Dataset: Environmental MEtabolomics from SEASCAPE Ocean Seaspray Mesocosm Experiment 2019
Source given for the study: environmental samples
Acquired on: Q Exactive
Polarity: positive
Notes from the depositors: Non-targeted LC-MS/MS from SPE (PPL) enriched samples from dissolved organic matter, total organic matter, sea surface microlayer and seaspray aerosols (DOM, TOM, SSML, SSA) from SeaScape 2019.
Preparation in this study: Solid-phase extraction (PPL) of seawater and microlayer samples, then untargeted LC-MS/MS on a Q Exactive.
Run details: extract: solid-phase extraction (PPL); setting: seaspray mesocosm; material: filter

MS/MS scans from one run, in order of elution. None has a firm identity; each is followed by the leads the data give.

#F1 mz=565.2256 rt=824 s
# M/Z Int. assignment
1 129.052 5 C4H10NaO3+
2 143.034 2 C6H7O4+
3 149.023 8 C8H5O3+
4 155.068 2 C6H12NaO3+
5 167.034 5 C8H7O4+
6 217.086 7 C13H13O3+
7 227.053 16 C8H12NaO6+
8 245.063 16 C8H14NaO7+
9 253.107 15 C13H17O5+
10 313.126 2 C13H22NaO7+
11 321.170 33 C18H25O5+
12 322.173 6
13 361.163 6 C18H26NaO6+
14 431.168 39 C21H28NaO8+
15 432.172 7
16 433.148 6 C20H26NaO9+
17 479.153 7 C21H28NaO11+ (loss of C5H10O)
18 565.226 100 C26H38NaO12+ (precursor)
Identity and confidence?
Likely formula C26H38O12 ([M+Na]+, ion C26H38NaO12+). (p = 0.88)

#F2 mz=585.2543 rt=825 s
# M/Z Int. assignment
1 59.049 7 C3H7O+
2 117.054 6 C5H9O3+
3 149.023 76 C8H5O3+
4 157.050 12 C7H9O4+
5 189.055 38 C11H9O3+
6 193.050 100 C10H9O4+
7 207.065 50 C11H11O4+
8 233.081 19 C13H13O4+
9 247.096 6 C14H15O4+
10 251.091 11 C13H15O5+
11 255.085 39 C12H15O6+
12 265.107 8 C14H17O5+
13 295.118 56 C15H19O6+
14 309.134 7 C16H21O6+
15 323.149 38 C17H23O6+
16 353.157 10
17 371.167 7
18 469.170 7 C22H29O11+
What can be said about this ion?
Ion formula probably C28H41O13+. Another ion of the same compound would help confirm this. (p = 0.70)

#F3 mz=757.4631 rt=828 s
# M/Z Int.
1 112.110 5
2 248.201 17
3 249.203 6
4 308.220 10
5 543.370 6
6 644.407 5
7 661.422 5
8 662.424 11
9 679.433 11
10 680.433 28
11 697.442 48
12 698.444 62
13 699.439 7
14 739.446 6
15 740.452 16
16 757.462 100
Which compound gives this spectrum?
Ion formula probably C42H65N2O10+. This scan alone may not settle the call.

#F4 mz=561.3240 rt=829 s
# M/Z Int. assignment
1 155.032 2 C5H8NaO4+
2 213.073 2 C8H14NaO5+
3 271.151 1
4 313.163 1
5 329.194 2 C15H30NaO6+
6 371.204 3 C17H32NaO7+
7 387.235 2 C18H36NaO7+
8 429.244 2
9 445.277 3 C21H42NaO8+
10 487.287 1
11 503.319 24 C24H48NaO9+ (loss of C2H2O2)
12 504.323 6
13 561.324 100 C26H50NaO11+ (precursor)
Best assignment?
Likely formula C26H50O11 ([M+Na]+, ion C26H50NaO11+). (p = 0.74)

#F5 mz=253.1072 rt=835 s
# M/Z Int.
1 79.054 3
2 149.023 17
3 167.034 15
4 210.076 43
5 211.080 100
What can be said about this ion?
Composition C13H17O5+; not identified further. This scan alone may not settle the call. Some main peaks are unassigned, so the spectrum may be mixed.

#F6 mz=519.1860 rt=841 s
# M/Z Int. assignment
1 117.070 6 C9H9+
2 131.049 5 C9H7O+
3 145.065 8 C10H9O+
4 145.101 18 C11H13+
5 149.023 100 C8H5O3+
6 150.027 7
7 173.097 7 C12H13O+
8 189.055 21 C11H9O3+
9 193.050 39 C10H9O4+
10 207.065 32 C11H11O4+
11 255.087 15 C12H15O6+
12 295.118 20 C15H19O6+
13 305.100 11
14 341.066 17 C18H13O7+
15 403.134 5
16 403.173 10
17 421.143 6
18 447.292 38
Which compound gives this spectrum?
Ion formula probably C26H31O11+. (p = 0.65)

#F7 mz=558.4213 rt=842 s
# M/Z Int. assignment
1 57.033 6 C3H5O+
2 59.049 100 C3H7O+
3 99.080 5 C6H11O+
4 101.095 3
5 115.075 8 C6H11O2+
6 117.091 75 C6H13O2+
7 149.023 30 C8H5O3+
8 175.132 8 C9H19O3+
9 189.054 12 C11H9O3+
10 193.049 9 C10H9O4+
11 207.065 4
12 341.064 4
What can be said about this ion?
Likely PPG (9), CC(O)COC(C)COC(C)COC(C)COC(C)COC(C)COC(C)COC(C)COC(C)CO (C27H56O10, [M+NH4]+). (p = 0.86).
Possible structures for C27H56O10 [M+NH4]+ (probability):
PPG (9), CC(O)COC(C)COC(C)COC(C)COC(C)COC(C)COC(C)COC(C)COC(C)CO 86%
not listed 14%

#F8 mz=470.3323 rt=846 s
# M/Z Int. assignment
1 59.049 4
2 73.065 77 C4H9O+
3 87.044 14 C4H7O2+
4 145.086 100 C7H13O3+
5 149.023 20 C8H5O3+
6 189.054 4 C11H9O3+
7 193.050 4
Which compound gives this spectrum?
Likely formula C22H44O9 ([M+NH4]+, ion C22H48NO9+). (p = 0.88)
